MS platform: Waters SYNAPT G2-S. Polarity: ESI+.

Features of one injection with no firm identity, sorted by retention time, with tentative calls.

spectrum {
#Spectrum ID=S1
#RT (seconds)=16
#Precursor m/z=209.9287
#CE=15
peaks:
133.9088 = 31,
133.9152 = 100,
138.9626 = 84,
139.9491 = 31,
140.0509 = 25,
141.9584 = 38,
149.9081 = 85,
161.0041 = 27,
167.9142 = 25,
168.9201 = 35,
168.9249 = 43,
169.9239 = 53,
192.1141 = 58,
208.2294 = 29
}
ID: Reads as inorganic or metal-containing ion. A better scan would help confirm this. The spectrum may be mixed.

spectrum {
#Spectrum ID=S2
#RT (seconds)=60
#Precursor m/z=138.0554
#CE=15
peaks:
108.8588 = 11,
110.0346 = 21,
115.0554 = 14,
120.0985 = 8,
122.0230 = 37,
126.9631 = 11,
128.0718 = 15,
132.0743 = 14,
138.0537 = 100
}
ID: Best ion formula, uncertain: C7H8NO2+. A better scan would help confirm this.

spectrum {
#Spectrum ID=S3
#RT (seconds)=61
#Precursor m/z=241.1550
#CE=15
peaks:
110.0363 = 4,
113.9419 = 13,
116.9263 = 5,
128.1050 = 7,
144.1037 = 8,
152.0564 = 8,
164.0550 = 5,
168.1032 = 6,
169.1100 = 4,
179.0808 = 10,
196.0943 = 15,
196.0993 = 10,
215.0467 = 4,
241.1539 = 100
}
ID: Best ion formula, uncertain: C12H21N2O3+. A better scan would help confirm this.

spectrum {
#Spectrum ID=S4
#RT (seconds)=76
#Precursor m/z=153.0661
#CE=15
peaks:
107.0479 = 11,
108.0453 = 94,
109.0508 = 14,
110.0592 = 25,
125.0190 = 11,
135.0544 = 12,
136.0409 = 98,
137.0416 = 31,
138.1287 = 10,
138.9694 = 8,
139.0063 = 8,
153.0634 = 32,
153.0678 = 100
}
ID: The ion is C7H9N2O2+. A better scan would help confirm this.

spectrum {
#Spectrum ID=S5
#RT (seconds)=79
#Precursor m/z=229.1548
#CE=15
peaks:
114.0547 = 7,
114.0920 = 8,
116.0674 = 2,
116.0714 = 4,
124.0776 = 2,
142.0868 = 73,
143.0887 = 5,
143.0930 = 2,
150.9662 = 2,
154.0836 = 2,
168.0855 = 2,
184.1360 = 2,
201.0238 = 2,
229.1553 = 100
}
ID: Tentatively Tmap, CC(C(=O)N1CCCC1C(=O)[O-])[N+](C)(C)C (C11H21N2O3, [M]+).
Peak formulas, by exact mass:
- 114.0547 C5H8NO2+
- 114.0920 C6H12NO+
- 116.0714 C5H10NO2+
- 142.0868 C7H12NO2+ (C4H9NO lost)
- 229.1553 precursor
Structure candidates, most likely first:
- Tmap, CC(C(=O)N1CCCC1C(=O)[O-])[N+](C)(C)C as [M]+ (64%)
- C[N+](C)(C)CCC(=O)N1CCCC1C(=O)O as [M]+ (in silico) (3%)
- other (33%)

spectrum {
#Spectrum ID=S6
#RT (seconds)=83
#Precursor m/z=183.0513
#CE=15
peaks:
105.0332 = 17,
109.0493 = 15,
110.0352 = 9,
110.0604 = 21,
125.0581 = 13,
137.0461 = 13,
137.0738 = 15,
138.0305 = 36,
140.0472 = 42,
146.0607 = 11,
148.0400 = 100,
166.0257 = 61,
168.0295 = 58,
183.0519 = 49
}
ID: Likely formula C6H6N4O3 ([M+H]+, ion C6H7N4O3+). Much of the strong signal is not assigned to this ion.

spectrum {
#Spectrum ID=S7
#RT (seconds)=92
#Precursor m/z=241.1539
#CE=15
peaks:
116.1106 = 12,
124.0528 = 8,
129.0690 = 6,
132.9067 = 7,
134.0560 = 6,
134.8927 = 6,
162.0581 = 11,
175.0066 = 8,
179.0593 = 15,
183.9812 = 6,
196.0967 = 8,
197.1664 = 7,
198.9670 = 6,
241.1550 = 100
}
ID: Best ion formula, uncertain: C12H21N2O3+. A better scan would help confirm this.

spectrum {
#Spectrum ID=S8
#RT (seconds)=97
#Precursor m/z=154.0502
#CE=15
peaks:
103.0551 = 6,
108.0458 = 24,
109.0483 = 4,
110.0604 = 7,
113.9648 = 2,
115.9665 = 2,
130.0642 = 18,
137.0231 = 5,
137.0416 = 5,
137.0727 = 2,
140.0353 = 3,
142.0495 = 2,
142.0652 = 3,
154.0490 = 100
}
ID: Best ion formula, uncertain: C7H8NO3+.
Peak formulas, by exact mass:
- 108.0458 C6H6NO+ (CH2O2 lost)
- 110.0604 C6H8NO+ (CO2 lost)
- 137.0231 C7H5O3+ (NH3 lost)
- 140.0353 C6H6NO3+ (CH2 lost)
- 154.0490 precursor
Structure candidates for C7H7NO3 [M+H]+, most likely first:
- 5-hydroxy-6-methylpyridine-3-carboxylic acid, Cc1ncc(C(=O)O)cc1O (17%)
- 3-amino-5-hydroxybenzoic acid, Nc1cc(O)cc(C(=O)O)c1 (3%)
- other (80%)

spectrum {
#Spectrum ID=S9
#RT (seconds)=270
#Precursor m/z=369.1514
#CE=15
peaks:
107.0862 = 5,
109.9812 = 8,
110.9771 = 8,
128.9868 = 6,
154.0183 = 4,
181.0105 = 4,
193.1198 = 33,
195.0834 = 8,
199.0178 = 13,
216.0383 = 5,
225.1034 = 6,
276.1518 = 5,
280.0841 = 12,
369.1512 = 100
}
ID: Best ion formula, uncertain: C16H26NaO8+. A better scan would help confirm this.

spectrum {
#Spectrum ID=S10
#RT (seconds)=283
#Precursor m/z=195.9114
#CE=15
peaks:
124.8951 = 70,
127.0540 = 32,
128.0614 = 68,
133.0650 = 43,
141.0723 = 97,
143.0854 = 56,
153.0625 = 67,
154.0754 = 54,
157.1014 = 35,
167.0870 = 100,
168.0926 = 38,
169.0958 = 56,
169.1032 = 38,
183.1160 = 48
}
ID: No confident formula. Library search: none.

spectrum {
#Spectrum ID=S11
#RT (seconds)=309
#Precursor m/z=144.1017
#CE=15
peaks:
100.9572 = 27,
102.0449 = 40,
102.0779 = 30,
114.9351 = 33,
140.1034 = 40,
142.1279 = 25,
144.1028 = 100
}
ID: Best ion formula, uncertain: C7H14NO2+. Much of the strong signal is not assigned to this ion. The spectrum may be mixed.

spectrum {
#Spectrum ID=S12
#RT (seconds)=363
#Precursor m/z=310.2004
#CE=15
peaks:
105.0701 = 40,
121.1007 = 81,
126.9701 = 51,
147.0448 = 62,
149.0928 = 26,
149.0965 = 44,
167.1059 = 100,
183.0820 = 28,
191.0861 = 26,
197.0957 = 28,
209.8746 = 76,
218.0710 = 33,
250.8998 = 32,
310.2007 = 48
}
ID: Best ion formula, uncertain: C17H28NO4+.

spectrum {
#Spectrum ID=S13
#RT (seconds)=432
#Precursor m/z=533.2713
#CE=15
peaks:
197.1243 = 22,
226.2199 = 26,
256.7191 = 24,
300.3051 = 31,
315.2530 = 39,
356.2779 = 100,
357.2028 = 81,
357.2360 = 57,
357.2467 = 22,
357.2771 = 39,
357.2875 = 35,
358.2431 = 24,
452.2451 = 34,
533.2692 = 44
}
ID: Best ion formula, uncertain: C27H42NaO9+. A better scan would help confirm this.

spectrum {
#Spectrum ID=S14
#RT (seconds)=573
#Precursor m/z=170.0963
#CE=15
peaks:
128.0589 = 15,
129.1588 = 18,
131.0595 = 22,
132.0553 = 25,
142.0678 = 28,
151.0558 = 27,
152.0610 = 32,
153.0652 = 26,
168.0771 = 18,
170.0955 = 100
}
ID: The ion is C12H12N+.

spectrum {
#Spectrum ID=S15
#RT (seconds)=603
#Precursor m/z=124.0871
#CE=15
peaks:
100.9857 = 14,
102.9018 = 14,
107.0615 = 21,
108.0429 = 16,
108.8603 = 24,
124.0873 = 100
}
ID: The ion is C6H10N3+. A better scan would help confirm this.

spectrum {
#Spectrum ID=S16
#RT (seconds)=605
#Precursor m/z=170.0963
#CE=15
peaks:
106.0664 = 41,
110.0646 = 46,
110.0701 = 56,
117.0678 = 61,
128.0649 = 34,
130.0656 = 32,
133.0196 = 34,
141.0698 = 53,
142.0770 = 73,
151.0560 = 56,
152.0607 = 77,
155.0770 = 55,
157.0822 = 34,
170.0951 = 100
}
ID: Small ions: 141.0698 C11H9+, 130.0656 C9H8N+, 106.0664 C7H8N+. No confident formula. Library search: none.

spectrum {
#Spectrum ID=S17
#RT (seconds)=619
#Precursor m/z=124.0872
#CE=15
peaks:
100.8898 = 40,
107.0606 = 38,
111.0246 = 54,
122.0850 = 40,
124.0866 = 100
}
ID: The ion is C6H10N3+. A better scan would help confirm this.

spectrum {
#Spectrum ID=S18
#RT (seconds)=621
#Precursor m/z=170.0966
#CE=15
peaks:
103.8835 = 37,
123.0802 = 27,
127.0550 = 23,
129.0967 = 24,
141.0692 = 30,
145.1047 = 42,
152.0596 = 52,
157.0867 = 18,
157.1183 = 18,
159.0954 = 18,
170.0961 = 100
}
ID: Best ion formula, uncertain: C12H12N+. A better scan would help confirm this. Much of the strong signal is not assigned to this ion.

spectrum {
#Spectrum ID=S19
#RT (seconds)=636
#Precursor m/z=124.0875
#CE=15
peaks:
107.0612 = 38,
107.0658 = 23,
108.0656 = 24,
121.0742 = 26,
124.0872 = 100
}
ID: Best ion formula, uncertain: C6H10N3+.

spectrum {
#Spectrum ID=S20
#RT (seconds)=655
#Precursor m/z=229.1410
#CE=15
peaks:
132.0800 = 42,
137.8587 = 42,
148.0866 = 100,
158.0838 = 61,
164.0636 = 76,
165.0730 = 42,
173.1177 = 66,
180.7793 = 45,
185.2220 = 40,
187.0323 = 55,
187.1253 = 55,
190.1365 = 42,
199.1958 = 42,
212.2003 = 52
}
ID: No confident formula. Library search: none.

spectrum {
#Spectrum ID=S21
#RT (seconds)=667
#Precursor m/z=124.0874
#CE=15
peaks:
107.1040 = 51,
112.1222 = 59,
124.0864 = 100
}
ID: The ion is C6H10N3+. A better scan would help confirm this.

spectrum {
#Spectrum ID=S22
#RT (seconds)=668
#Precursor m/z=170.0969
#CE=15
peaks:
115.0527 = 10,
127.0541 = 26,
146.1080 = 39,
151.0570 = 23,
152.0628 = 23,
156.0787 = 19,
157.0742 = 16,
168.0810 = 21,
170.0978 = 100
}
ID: The ion is C12H12N+.

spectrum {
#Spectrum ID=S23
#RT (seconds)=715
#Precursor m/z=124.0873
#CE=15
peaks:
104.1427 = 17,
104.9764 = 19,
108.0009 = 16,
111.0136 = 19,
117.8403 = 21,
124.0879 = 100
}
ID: The ion is C6H10N3+. A better scan would help confirm this.

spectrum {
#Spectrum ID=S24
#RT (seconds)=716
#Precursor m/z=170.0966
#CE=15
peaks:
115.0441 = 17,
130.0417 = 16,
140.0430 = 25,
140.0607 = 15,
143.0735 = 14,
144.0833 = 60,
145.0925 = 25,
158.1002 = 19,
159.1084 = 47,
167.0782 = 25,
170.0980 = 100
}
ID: Best ion formula, uncertain: C12H12N+. A better scan would help confirm this. Much of the strong signal is not assigned to this ion.

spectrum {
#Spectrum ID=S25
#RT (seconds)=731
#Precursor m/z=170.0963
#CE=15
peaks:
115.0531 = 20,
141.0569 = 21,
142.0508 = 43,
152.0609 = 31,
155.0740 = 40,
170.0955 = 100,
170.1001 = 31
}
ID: Best ion formula, uncertain: C12H12N+.
Peak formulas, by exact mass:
- 115.0531 C9H7+ (C3H5N lost)
- 170.0955 precursor

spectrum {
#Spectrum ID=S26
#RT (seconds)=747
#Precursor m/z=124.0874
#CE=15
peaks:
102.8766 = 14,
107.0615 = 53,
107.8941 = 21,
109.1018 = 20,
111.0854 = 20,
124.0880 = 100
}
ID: Best ion formula, uncertain: C6H10N3+. A better scan would help confirm this.

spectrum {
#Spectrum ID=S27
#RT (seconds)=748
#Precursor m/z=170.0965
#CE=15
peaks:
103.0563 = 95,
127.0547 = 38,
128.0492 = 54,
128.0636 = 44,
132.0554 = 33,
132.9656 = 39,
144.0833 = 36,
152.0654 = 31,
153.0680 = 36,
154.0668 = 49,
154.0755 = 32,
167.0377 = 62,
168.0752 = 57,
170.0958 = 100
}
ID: Best ion formula, uncertain: C12H12N+. A better scan would help confirm this. Much of the strong signal is not assigned to this ion.

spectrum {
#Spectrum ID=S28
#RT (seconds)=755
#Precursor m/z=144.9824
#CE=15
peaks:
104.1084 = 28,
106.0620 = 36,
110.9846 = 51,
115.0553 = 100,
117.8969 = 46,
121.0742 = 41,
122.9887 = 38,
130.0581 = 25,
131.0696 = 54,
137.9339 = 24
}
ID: Best ion formula, uncertain: C5H2N2NaS+. A better scan would help confirm this. Much of the strong signal is not assigned to this ion.

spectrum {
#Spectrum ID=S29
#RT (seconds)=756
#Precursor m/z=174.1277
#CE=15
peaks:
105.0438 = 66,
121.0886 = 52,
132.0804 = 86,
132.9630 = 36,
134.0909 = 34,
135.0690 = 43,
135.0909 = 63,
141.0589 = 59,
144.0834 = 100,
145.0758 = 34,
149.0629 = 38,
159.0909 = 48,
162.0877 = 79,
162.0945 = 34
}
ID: Best ion formula, uncertain: C12H16N+. A better scan would help confirm this. Much of the strong signal is not assigned to this ion. The spectrum may be mixed.
